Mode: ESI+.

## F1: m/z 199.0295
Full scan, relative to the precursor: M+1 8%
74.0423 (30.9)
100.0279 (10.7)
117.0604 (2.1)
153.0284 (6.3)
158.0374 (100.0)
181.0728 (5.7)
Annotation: Reads as inorganic or metal-containing ion. This scan alone may not settle the call. Retention time: 30 s. Collision energy 35.

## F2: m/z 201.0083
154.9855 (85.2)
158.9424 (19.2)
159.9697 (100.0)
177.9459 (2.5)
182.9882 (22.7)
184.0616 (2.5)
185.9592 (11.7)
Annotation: Reads as inorganic or metal-containing ion. This scan alone may not settle the call. The spectrum may be mixed. Retention time: 22 s. Collision energy 35.

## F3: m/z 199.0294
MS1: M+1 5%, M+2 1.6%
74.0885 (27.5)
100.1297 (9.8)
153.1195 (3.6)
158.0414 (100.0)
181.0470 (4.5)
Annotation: Reads as inorganic or metal-containing ion. This scan alone may not settle the call. Retention time: 12 s. Collision energy 35.

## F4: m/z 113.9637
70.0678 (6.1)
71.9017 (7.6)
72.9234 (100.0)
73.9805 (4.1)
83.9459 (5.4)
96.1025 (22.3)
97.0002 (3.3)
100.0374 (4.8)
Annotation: Reads as inorganic or metal-containing ion. Retention time: 30 s. Collision energy 35.

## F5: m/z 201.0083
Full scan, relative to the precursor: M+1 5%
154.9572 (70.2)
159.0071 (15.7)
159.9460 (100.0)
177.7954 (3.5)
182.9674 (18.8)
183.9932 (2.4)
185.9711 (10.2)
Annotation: Reads as inorganic or metal-containing ion. Retention time: 27 s. Collision energy 35.

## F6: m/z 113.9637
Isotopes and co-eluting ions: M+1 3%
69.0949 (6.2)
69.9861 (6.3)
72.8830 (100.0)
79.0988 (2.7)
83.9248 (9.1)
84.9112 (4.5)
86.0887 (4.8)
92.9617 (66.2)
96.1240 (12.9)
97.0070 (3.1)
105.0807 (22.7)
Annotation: Reads as inorganic or metal-containing ion. Retention time: 23 s. Collision energy 35.

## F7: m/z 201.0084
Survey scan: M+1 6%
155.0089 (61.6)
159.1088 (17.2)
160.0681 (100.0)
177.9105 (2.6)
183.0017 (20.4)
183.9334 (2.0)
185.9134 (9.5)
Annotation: Reads as inorganic or metal-containing ion. This scan alone may not settle the call. Retention time: 25 s. Collision energy 35.

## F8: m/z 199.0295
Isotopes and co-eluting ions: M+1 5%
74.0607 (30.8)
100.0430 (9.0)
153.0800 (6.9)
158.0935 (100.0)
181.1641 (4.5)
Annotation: Reads as inorganic or metal-containing ion. This scan alone may not settle the call. Retention time: 32 s. Collision energy 35.

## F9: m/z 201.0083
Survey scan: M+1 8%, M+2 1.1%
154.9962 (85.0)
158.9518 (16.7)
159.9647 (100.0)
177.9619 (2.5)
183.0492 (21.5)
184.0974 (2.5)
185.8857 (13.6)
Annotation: Reads as inorganic or metal-containing ion. This scan alone may not settle the call. Retention time: 14 s. Collision energy 35.

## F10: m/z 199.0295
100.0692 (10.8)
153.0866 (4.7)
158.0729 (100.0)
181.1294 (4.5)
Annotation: Reads as inorganic or metal-containing ion. This scan alone may not settle the call. The spectrum may be mixed. Retention time: 25 s. Collision energy 35.

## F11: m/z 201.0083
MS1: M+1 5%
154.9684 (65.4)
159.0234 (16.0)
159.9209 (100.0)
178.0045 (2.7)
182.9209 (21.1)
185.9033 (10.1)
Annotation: Reads as inorganic or metal-containing ion. Retention time: 17 s. Collision energy 35.

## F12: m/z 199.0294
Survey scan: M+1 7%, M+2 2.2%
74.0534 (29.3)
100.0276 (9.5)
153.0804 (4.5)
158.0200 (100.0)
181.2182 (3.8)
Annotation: Reads as inorganic or metal-containing ion. This scan alone may not settle the call. Retention time: 17 s. Collision energy 35.

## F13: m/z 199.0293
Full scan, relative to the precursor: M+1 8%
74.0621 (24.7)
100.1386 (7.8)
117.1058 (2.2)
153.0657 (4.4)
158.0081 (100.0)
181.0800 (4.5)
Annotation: Reads as inorganic or metal-containing ion. This scan alone may not settle the call. Retention time: 15 s. Collision energy 35.

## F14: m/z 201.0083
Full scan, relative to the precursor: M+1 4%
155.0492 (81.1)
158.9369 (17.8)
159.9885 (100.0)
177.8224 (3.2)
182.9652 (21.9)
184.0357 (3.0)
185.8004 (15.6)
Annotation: Reads as inorganic or metal-containing ion. This scan alone may not settle the call. Retention time: 12 s. Collision energy 35.

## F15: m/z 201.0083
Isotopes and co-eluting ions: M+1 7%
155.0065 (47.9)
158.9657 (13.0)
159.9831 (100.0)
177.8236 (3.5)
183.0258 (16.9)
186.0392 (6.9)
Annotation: Reads as inorganic or metal-containing ion. This scan alone may not settle the call. Retention time: 19 s. Collision energy 35.

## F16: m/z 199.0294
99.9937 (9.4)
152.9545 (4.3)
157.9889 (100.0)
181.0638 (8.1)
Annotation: Reads as inorganic or metal-containing ion. This scan alone may not settle the call. The spectrum may be mixed. Retention time: 20 s. Collision energy 35.

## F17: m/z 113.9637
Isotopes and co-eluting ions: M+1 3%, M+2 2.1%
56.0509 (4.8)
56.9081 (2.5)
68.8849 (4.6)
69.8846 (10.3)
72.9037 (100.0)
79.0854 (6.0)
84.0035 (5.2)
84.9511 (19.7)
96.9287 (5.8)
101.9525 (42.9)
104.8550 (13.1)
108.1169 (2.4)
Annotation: Reads as inorganic or metal-containing ion. Retention time: 13 s. Collision energy 35.

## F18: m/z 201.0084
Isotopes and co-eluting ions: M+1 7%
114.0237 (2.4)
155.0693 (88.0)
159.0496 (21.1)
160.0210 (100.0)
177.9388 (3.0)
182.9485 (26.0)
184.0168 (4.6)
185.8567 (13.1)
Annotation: Reads as inorganic or metal-containing ion. This scan alone may not settle the call. Retention time: 32 s. Collision energy 35.

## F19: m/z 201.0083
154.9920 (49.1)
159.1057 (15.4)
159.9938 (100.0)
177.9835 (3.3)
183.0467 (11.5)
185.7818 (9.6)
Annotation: Reads as inorganic or metal-containing ion. This scan alone may not settle the call. The spectrum may be mixed. Retention time: 9 s. Collision energy 35.

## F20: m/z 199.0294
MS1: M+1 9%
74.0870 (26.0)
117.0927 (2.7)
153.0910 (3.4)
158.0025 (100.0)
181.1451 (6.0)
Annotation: Reads as inorganic or metal-containing ion. This scan alone may not settle the call. Retention time: 22 s. Collision energy 35.

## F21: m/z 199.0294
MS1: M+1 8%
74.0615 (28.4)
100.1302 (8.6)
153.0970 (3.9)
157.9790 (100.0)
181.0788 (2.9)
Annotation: Reads as inorganic or metal-containing ion. This scan alone may not settle the call. Retention time: 10 s. Collision energy 35.

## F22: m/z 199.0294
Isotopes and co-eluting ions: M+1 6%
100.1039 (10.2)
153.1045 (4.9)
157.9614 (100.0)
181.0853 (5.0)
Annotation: Reads as inorganic or metal-containing ion. This scan alone may not settle the call. Retention time: 27 s. Collision energy 35.

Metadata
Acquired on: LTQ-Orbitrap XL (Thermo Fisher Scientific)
Sample metadata: blank or medium control
Data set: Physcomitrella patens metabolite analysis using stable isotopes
